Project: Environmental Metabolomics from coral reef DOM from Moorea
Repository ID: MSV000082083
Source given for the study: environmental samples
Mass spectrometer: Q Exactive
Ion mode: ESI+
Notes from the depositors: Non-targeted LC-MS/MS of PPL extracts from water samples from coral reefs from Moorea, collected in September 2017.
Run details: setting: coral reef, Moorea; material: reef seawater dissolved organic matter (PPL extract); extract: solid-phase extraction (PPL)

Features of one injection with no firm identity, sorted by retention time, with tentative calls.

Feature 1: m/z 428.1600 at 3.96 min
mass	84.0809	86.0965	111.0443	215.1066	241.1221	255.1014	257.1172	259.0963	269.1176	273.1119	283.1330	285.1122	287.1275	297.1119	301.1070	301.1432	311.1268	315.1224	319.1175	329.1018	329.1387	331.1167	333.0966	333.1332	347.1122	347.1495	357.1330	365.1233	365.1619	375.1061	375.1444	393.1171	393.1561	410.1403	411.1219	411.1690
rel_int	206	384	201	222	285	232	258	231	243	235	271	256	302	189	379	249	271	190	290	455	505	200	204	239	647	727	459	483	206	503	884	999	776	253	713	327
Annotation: Likely metal adduct ion. Confidence 0.74.

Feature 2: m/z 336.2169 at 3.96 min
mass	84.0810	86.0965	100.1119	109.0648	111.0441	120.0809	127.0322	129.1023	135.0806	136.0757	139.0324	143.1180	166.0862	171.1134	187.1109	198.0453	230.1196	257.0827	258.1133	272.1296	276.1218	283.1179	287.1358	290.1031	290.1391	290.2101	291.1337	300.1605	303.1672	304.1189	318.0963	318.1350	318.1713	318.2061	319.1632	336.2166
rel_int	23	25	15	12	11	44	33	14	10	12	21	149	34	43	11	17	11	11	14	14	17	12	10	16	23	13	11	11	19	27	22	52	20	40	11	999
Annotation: Ion formula C19H30NO4+; adduct and structure open. A better scan would help confirm this.

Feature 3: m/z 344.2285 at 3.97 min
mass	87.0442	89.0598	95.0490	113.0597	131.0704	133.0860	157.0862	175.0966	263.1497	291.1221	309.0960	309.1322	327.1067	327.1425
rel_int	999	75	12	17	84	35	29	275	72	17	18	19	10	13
assignment	C4H7O2+	C4H9O2+	-	-	C6H11O3+	-	-	C8H15O4+	C12H23O6+ (C2H11NO2 lost)	-	-	-	-	-
Annotation: [M+NH4]+ of C14H30O8; best candidate, uncertain: heptaethylene glycol, OCCOCCOCCOCCOCCOCCOCCO. Confidence 0.69.
Structure candidates for C14H30O8 [M+NH4]+, most likely first: heptaethylene glycol, OCCOCCOCCOCCOCCOCCOCCO: 69%; something else: 31%

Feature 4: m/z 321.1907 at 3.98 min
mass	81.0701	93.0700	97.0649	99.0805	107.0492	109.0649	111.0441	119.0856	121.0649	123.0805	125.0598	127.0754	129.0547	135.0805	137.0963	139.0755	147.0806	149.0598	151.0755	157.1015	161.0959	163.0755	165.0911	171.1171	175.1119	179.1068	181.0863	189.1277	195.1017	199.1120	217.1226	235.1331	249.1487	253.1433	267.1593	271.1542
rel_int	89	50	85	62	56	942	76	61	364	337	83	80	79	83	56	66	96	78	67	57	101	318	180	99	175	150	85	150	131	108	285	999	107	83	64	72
assignment	C6H9+	C7H9+	C6H9O+	C6H11O+	C7H7O+	C7H9O+	C6H7O2+	C9H11+	C8H9O+	C8H11O+	C7H9O2+	C7H11O2+	C6H9O3+	C9H11O+	C9H13O+	C8H11O2+	C10H11O+	C9H9O2+	C9H11O2+	C12H13+	C11H13O+	C10H11O2+	C10H13O2+	C13H15+	C12H15O+	-	-	C13H17O+	-	-	C14H17O2+	C14H19O3+ (CH10O4 lost)	C15H21O3+ (H8O4 lost)	C14H21O4+ (CH8O3 lost)	C15H23O4+ (3 H2O lost)	C14H23O5+ (CH6O2 lost)
Annotation: Likely formula C15H28O7 ([M+H]+, ion C15H29O7+). Confidence 0.84.

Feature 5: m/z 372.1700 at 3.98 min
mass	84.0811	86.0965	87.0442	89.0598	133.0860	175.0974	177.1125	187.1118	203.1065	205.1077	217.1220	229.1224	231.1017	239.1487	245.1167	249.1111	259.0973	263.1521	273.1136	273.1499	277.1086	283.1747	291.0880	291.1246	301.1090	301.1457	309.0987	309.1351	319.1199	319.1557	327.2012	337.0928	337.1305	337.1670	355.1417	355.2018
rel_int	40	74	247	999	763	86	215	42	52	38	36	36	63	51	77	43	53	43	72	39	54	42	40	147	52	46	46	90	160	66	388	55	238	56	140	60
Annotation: Reads as calcium adduct ion (CaC16H30NO6+). A better scan would help confirm this. Confidence 0.78.

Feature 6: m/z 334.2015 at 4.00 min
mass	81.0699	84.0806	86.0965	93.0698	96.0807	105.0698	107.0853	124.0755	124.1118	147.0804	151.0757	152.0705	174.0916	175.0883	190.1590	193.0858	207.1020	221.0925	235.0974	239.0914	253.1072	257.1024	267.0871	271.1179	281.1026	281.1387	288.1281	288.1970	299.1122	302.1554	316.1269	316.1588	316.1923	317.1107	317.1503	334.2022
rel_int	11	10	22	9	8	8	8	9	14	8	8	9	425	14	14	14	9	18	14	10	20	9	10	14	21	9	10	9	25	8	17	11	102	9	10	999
assignment	-	-	C5H12N+	-	-	-	-	-	-	-	-	-	C11H12NO+	-	-	-	-	-	-	-	-	-	-	-	-	-	-	-	-	-	-	-	-	-	-	precursor
Annotation: Likely formula C19H27NO4 ([M+H]+, ion C19H28NO4+). Confidence 0.76.

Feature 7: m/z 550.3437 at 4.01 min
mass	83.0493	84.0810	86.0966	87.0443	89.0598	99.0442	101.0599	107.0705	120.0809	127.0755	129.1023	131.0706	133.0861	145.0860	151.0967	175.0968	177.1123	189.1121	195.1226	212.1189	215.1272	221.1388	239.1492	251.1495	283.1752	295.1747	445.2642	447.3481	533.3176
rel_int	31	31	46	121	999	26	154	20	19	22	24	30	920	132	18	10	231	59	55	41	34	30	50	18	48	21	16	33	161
assignment	-	-	-	C4H7O2+	C4H9O2+	-	C5H9O2+	-	-	-	-	-	C6H13O3+	C7H13O3+	-	-	C8H17O4+	C9H17O4+	C8H19O5+	-	-	-	C10H23O6+	-	C12H27O7+	-	-	-	C23H49O13+ (NH3 lost)
Annotation: Tentatively OCCOCCOCCOCC(COCCOCCO)(COCCOCCO)COCCOCCO or a related isomer (C23H48O13, [M+NH4]+). Confidence 0.51.

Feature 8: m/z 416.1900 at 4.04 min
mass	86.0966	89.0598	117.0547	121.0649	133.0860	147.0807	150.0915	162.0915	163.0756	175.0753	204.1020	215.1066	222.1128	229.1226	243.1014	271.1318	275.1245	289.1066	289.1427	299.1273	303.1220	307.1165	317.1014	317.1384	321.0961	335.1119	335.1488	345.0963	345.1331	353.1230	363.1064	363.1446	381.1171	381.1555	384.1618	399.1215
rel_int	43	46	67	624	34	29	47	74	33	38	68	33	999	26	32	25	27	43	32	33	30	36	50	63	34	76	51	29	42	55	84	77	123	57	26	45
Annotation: By mass alone: 121.0649 C8H9O+, 117.0547 C5H9O3+.

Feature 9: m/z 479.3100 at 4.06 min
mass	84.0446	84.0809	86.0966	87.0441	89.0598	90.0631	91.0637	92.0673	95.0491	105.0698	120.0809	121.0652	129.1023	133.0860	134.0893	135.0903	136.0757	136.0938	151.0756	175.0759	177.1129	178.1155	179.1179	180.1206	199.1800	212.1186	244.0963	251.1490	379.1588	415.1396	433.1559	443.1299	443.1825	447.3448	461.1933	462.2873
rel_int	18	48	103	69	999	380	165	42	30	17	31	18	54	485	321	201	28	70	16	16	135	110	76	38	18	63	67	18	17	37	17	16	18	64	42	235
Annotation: By mass alone: 133.0860 C6H13O3+, 129.1023 C6H13N2O+, 89.0598 C4H9O2+, 87.0441 C4H7O2+, 86.0966 C5H12N+.

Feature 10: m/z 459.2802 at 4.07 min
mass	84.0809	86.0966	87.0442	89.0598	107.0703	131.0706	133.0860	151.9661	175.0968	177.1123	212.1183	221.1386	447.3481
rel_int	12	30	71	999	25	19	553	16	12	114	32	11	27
assignment	-	-	C4H7O2+	C4H9O2+	-	-	C6H13O3+	-	-	C8H17O4+	-	-	-
Annotation: [M+H]+ of C20H42O11, probably decaethylene glycol, OCCOCCOCCOCCOCCOCCOCCOCCOCCOCCO. Likely class: Organooxygen compounds. Confidence 0.73.
Structure candidates for C20H42O11 [M+H]+, most likely first: decaethylene glycol, OCCOCCOCCOCCOCCOCCOCCOCCOCCOCCO: 73%; something else: 27%

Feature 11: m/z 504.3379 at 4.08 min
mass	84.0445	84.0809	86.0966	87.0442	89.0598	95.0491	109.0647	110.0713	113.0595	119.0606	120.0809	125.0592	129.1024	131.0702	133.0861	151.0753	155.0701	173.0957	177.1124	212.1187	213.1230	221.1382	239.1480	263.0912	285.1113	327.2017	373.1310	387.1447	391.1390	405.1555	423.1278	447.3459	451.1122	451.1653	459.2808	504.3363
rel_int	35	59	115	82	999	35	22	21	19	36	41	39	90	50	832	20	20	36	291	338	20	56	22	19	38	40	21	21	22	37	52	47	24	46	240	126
assignment	-	-	-	C4H7O2+	C4H9O2+	-	-	-	-	-	-	-	-	C6H11O3+	C6H13O3+	-	-	-	C8H17O4+	C15H16O+•	-	C10H21O5+	-	-	-	-	-	-	-	-	-	-	-	-	C20H43O11+ (C2H7N lost)	precursor
Annotation: Best ion formula, uncertain: C22H50NO11+. Confidence 0.58.
Structure candidates for C22H46O11 [M+NH4]+, most likely first: CCOCCOCCOCCOCCOCCOCCOCCOCCOCCOCCO: 24%; something else: 76%

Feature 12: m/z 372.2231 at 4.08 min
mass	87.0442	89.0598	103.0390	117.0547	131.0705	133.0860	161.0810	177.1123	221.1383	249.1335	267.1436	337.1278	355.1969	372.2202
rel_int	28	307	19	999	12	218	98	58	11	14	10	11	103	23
assignment	-	C4H9O2+	-	C5H9O3+	-	C6H13O3+	C7H13O4+	C8H17O4+	-	-	-	-	C15H31O9+ (NH3 lost)	precursor
Annotation: [M+NH4]+ of C15H30O9, probably COC(=O)COCCOCCOCCOCCOCCOCCO. Likely class: Carboxylic acids and derivatives. Confidence 0.73.
Structure candidates for C15H30O9 [M+NH4]+, most likely first: COC(=O)COCCOCCOCCOCCOCCOCCO: 73%; O=C(O)CCOCCOCCOCCOCCOCCOCCO: 5%; something else: 22%

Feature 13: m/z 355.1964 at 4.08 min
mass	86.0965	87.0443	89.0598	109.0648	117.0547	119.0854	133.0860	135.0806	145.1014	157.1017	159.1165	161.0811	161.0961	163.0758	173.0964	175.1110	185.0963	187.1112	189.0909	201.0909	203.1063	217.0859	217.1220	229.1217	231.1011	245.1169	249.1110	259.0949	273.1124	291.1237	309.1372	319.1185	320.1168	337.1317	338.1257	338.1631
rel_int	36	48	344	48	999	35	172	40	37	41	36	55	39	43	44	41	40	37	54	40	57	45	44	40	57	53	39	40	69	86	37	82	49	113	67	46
assignment	-	C4H7O2+	C4H9O2+	C7H9O+	C5H9O3+	-	C6H13O3+	-	-	C12H13+	-	C7H13O4+	-	C10H11O2+	C12H13O+	C12H15O+	-	-	C12H13O2+	-	-	-	-	-	-	-	-	-	-	-	-	-	-	-	-	-
Annotation: Tentatively COC(=O)COCCOCCOCCOCCOCCOCCO or a related isomer (C15H30O9, [M+H]+). Likely class: Carboxylic acids and derivatives. Confidence 0.51.
Structure candidates for C15H30O9 [M+H]+, most likely first: COC(=O)COCCOCCOCCOCCOCCOCCO: 27%; something else: 73%

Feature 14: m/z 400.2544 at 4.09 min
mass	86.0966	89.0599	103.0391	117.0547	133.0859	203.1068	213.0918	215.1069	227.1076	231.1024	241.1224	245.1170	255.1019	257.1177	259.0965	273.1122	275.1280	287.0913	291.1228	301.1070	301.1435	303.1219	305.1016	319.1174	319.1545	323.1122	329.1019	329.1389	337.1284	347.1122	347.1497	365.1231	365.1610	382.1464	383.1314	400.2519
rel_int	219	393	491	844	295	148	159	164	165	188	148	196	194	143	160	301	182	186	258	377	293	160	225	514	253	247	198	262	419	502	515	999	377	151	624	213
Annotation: Ion formula C17H38NO9+; adduct and structure open. Much of the strong signal is not assigned to this ion.

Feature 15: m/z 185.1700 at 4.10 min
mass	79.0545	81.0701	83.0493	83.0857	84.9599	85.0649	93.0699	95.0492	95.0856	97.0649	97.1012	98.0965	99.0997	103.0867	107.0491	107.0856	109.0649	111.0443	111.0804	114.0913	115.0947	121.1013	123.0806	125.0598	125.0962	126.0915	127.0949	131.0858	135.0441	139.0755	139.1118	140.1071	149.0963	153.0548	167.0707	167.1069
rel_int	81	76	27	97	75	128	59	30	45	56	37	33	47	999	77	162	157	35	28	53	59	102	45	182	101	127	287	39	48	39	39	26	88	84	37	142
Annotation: No confident match or formula.

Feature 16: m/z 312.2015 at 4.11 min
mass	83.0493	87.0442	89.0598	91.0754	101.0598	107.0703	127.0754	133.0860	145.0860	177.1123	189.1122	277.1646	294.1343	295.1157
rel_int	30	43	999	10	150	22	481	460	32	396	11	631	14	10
assignment	-	C4H7O2+	C4H9O2+	-	C5H9O2+	-	C7H11O2+	C6H13O3+	-	C8H17O4+	-	C13H25O6+ (H2O + NH3 lost)	-	-
Annotation: Likely formula C13H26O7 ([M+NH4]+, ion C13H30NO7+). Confidence 0.78.
